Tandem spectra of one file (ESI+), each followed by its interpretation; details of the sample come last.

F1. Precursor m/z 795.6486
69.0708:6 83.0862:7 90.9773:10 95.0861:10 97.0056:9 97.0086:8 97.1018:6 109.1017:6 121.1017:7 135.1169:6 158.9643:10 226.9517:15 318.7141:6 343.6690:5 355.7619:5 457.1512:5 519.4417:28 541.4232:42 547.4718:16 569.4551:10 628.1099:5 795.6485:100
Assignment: Likely formula C49H88O6 ([M+Na]+, ion C49H88NaO6+). Likely class: Glycerolipids. A better scan would help confirm this. Confidence 0.87. Observed at 17.4 min. Energy setting: 27.5.
Peak assignments: 795.6485 precursor; 569.4551 C35H62NaO4+; 547.4718 C33H64NaO4+; 541.4232 C33H58NaO4+; 519.4417 C33H59O4+; 135.1169 C10H15+; 121.1017 C9H13+; 109.1017 C8H13+; 97.1018 C7H13+; 95.0861 C7H11+; 83.0862 C6H11+; 69.0708 C5H9+

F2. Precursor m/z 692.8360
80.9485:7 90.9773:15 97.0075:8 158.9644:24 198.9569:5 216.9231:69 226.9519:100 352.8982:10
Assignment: Reads as inorganic or metal-containing ion. Confidence 0.80. Observed at 15.0 min. Energy setting: 27.5.

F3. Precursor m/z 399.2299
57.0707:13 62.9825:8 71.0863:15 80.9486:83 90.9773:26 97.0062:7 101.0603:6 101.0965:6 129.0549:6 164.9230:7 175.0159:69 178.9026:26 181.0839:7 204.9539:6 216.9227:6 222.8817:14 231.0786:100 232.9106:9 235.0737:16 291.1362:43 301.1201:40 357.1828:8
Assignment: Fragments with one fitting formula: 129.0549 C6H9O3+, 101.0965 C6H13O+, 101.0603 C5H9O2+. No confident formula. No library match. The spectrum may be mixed. Observed at 29.5 min. Energy setting: 27.5.

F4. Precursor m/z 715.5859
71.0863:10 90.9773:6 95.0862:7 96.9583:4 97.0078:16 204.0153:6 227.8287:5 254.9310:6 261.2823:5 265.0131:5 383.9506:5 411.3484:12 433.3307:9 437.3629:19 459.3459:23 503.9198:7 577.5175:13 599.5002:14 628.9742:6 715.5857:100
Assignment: Likely formula C43H80O6 ([M+Na]+, ion C43H80NaO6+). Confidence 0.81. Observed at 16.6 min. Energy setting: 27.5.
Peak assignments: 715.5857 precursor; 577.5175 C35H70NaO4+; 459.3459 C27H48NaO4+; 437.3629 C27H49O4+; 433.3307 C25H46NaO4+; 411.3484 C25H47O4+; 95.0862 C7H11+; 71.0863 C5H11+

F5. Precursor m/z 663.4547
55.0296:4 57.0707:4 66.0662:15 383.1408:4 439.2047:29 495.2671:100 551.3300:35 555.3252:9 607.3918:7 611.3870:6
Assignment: [M+H]+ of C42H63O4P, probably Tris(2,4-di-tert-butylphenyl)phosphate, CC(C)(C)c1ccc(OP(=O)(Oc2ccc(C(C)(C)C)cc2C(C)(C)C)Oc2ccc(C(C)(C)C)cc2C(C)(C)C)c(C(C)(C)C)c1. Likely class: Organic phosphoric acids and derivatives. Confidence 0.77. Observed at 15.8 min. Energy setting: 27.5.
Peak assignments: 607.3918 C38H56O4P+ loss of C4H8; 551.3300 C34H48O4P+; 495.2671 C30H40O4P+; 439.2047 C26H32O4P+
Possible structures for C42H63O4P [M+H]+ (probability): Tris(2,4-di-tert-butylphenyl)phosphate, CC(C)(C)c1ccc(OP(=O)(Oc2ccc(C(C)(C)C)cc2C(C)(C)C)Oc2ccc(C(C)(C)C)cc2C(C)(C)C)c(C(C)(C)C)c1 (0.77); tris(3,5-ditert-butylphenyl) phosphate, CC(C)(C)c1cc(OP(=O)(Oc2cc(C(C)(C)C)cc(C(C)(C)C)c2)Oc2cc(C(C)(C)C)cc(C(C)(C)C)c2)cc(C(C)(C)C)c1 (0.04); other (0.19)

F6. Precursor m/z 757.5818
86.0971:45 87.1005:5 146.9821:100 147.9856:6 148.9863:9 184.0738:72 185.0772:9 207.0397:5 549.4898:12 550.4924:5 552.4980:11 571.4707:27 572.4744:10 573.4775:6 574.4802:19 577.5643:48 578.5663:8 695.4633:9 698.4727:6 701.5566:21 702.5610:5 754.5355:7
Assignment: Reads as multiply charged ion. Another ion of the same compound would help confirm this. Confidence 0.90. Observed at 9.8 min. Energy setting: 27.5.

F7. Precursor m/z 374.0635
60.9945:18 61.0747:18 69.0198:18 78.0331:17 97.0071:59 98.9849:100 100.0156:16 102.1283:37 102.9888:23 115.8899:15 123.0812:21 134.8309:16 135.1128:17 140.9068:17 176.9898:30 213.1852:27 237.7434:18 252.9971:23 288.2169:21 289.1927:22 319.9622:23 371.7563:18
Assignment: Fragments with one fitting formula: 135.1128 C5H15N2O2+, 123.0812 C8H11O+, 102.1283 C6H16N+. No confident formula. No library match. Observed at 13.8 min. Energy setting: 27.5.

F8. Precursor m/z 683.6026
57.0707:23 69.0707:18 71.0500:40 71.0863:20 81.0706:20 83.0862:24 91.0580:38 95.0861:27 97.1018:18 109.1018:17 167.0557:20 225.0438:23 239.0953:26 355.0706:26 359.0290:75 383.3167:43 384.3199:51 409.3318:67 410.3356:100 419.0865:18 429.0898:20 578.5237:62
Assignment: The ion is C41H80NO6+. What was isolated is the M+1 isotope of that ion. Observed at 15.5 min. Energy setting: 27.5.

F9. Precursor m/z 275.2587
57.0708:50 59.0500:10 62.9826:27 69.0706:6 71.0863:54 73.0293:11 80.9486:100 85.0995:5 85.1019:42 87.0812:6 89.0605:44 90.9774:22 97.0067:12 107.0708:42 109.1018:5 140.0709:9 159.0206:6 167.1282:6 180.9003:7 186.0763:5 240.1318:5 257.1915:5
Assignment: The ion is C16H35O3+. Likely class: Organooxygen compounds. Confidence 1.00. Observed at 27.0 min. Energy setting: 27.5.
Peak assignments: 109.1018 C8H13+; 107.0708 C4H11O3+; 87.0812 C5H11O+; 85.1019 C6H13+; 73.0293 C3H5O2+; 71.0863 C5H11+; 69.0706 C5H9+; 59.0500 C3H7O+; 57.0708 C4H9+

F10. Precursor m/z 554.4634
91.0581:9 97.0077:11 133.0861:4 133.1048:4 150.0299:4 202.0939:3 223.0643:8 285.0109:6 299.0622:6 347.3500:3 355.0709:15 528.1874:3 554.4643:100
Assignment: Reads as siloxane background ion. Confidence 0.95. Observed at 28.3 min. Energy setting: 27.5.

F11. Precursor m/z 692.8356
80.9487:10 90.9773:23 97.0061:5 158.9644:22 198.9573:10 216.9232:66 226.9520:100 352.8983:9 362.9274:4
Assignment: Reads as inorganic or metal-containing ion. Confidence 0.80. Observed at 23.4 min. Energy setting: 27.5.

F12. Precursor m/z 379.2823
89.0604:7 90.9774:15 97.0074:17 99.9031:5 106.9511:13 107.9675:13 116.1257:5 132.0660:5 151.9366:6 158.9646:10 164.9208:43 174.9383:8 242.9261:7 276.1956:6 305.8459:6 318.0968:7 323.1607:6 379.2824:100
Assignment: Fragments with one fitting formula: 132.0660 C5H10NO3+, 89.0604 C4H9O2+. Often a marker: 89.0604 (polyethylene glycol unit); isomers are possible. No confident formula. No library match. Observed at 4.8 min. Energy setting: 27.5.

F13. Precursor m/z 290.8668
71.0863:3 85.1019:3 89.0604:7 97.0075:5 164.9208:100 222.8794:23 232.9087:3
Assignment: Reads as inorganic or metal-containing ion. Confidence 0.80. Observed at 5.5 min. Energy setting: 27.5.

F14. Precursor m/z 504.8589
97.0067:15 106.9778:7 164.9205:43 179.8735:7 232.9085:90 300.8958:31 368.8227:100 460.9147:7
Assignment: Reads as inorganic or metal-containing ion. Confidence 0.80. The spectrum may be mixed. Observed at 34.4 min. Energy setting: 27.5.

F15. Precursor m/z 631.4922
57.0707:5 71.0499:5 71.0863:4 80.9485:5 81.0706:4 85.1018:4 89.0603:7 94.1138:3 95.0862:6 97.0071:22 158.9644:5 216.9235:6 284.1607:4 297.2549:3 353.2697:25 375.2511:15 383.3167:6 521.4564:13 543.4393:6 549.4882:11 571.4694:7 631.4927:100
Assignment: Likely formula C37H68O6 ([M+Na]+, ion C37H68NaO6+). Likely class: Glycerolipids. Confidence 0.93. Observed at 12.9 min. Energy setting: 27.5.
Peak assignments: 631.4927 precursor; 543.4393 C33H60NaO4+ loss of C4H8O2; 521.4564 C31H62NaO4+; 383.3167 C23H43O4+; 375.2511 C21H36NaO4+; 353.2697 C21H37O4+; 95.0862 C7H11+; 85.1018 C6H13+; 81.0706 C6H9+; 71.0863 C5H11+; 71.0499 C4H7O+; 57.0707 C4H9+

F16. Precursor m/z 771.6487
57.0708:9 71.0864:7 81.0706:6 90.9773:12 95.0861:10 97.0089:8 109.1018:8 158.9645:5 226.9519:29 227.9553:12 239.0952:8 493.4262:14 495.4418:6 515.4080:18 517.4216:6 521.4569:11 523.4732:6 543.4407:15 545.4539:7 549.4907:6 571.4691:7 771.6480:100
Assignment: The ion is C47H88NaO6+. Likely class: Glycerolipids. Confidence 0.98. Observed at 18.6 min. Energy setting: 27.5.
Peak assignments: 771.6480 precursor; 549.4907 C35H65O4+; 543.4407 C33H60NaO4+; 523.4732 C33H63O4+; 515.4080 C31H56NaO4+; 495.4418 C31H59O4+; 493.4262 C31H57O4+; 109.1018 C8H13+; 95.0861 C7H11+; 81.0706 C6H9+; 71.0864 C5H11+; 57.0708 C4H9+

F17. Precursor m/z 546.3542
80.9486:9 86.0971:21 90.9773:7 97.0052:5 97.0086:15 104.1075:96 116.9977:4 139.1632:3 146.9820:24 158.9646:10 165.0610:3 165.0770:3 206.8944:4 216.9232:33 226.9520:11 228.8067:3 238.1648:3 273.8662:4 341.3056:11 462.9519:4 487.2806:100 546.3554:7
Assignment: A weak lead: LPC 18:0, C26H54NO7P, [M+Na]+. Confidence 0.60. Observed at 4.6 min. Energy setting: 27.5.
Peak assignments: 546.3554 precursor; 487.2806 C23H45NaO7P+ loss of C3H9N; 341.3056 C21H41O3+; 146.9820 C2H5NaO4P+; 104.1075 C5H14NO+; 86.0971 C5H12N+

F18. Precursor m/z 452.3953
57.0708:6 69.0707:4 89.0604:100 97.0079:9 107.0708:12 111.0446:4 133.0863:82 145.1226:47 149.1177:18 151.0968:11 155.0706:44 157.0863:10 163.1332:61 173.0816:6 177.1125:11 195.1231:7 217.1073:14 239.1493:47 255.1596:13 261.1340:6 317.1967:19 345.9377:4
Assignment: Likely formula C24H50O6 ([M+NH4]+, ion C24H54NO6+). Confidence 0.80. The spectrum may be mixed. Observed at 32.5 min. Energy setting: 27.5.
Peak assignments: 239.1493 C10H23O6+; 195.1231 C8H19O5+; 173.0816 C8H13O4+; 163.1332 C8H19O3+; 157.0863 C8H13O3+; 155.0706 C8H11O3+; 151.0968 C6H15O4+; 149.1177 C7H17O3+; 145.1226 C8H17O2+; 111.0446 C6H7O2+; 107.0708 C4H11O3+; 69.0707 C5H9+; 57.0708 C4H9+
Possible structures for C24H50O6 [M+NH4]+ (probability): CCCCCCCCCCCCCCOCCOCCOCCOCCOCCO (0.15); CCCCCCCCCCOCCOCCOCCOCCOCCOCCCC (0.09); other (0.76)

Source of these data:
Sample origin: Homo sapiens
Mass spectrometer: Thermo Q Exactive Orbitrap
Study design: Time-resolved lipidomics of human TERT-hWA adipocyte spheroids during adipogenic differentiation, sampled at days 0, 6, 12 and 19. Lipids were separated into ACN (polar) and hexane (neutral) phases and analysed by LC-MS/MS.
Sample metadata: treatment: adipogenic differentiation cocktail; extract: ACN phase; time: day 19; material: Adipocyte spheroids; method: ACN phase; reversed phase C18; positive mode; strain: TERT-hWA
Project: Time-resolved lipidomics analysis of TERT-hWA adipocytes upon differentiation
